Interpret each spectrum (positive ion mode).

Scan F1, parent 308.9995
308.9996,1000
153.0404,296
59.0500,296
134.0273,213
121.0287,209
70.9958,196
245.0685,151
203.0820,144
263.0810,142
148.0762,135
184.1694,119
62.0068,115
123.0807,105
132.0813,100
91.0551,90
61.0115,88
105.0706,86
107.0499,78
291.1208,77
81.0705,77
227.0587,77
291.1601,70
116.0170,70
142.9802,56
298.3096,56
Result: Small ions: 107.0499 C7H7O+, 105.0706 C8H9+, 91.0551 C7H7+, 81.0705 C6H9+, 59.0500 C3H7O+. Commonly read as 91.0551 (benzyl or tropylium), though other structures fit. Retention time: 2.4 min.

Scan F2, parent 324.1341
233.0794,1000
113.0602,733 = C6H9O2+
120.0449,689 = C7H6NO+
292.1085,667 = C17H14N3O2+ (CH4O lost)
190.0613,264 = C9H8N3O2+
218.0559,227
281.1286,201 = C17H17N2O2+ (HNCO lost)
147.0552,197 = C8H7N2O+
91.0548,185 = C7H7+
145.0766,173 = C9H9N2+
107.0497,152 = C7H7O+
118.0656,148 = C8H8N+
218.0930,126 = C11H12N3O2+
264.1138,79 = C16H14N3O+ (C2H4O2 lost)
279.1119,70
69.0340,62 = C4H5O+
214.0625,57 = C11H8N3O2+
222.0922,54 = C15H12NO+
162.1031,53 = C9H12N3+
88.0401,52 = C3H6NO2+
219.0762,51
141.0302,48 = C5H5N2O3+
247.0864,45
187.0879,42 = C11H11N2O+
238.2514,39
67.0050,36
67.8955,36
89.0904,35
Result: Composition C18H18N3O3+; not identified further. A better scan would help confirm this. Retention time: 2.4 min.

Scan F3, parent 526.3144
341.3049,1000
88.0400,646 = C3H6NO2+
98.9848,347 = H4O4P+
106.0504,287 = C3H8NO3+
57.0707,273 = C4H9+
155.0104,261 = C3H8O5P+
421.2729,260 = C21H42O6P+
71.0864,211 = C5H11+
95.0860,137 = C7H11+
60.0452,123 = C2H6NO+
354.2995,109
85.1018,106 = C6H13+
67.0551,103 = C5H7+
184.0740,93 = C5H15NO4P+
81.0704,89 = C6H9+
69.0706,80 = C5H9+
84.0813,77 = C5H10N+
109.1017,70 = C8H13+
86.0971,65 = C5H12N+
83.0862,64 = C6H11+
267.2674,58
57.0343,58 = C3H5O+
393.9177,55
385.2743,47 = C18H42O6P+
55.0551,47 = C4H7+
152.0568,44 = C4H10NO5+
482.1874,42
97.1018,42 = C7H13+
Result: Composition C24H49NO9P+; not identified further. Likely class: Glycerophospholipids. Retention time: 2.4 min.

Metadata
Mass spectrometer: Q Exactive Plus
Run type: pooled QC
Method: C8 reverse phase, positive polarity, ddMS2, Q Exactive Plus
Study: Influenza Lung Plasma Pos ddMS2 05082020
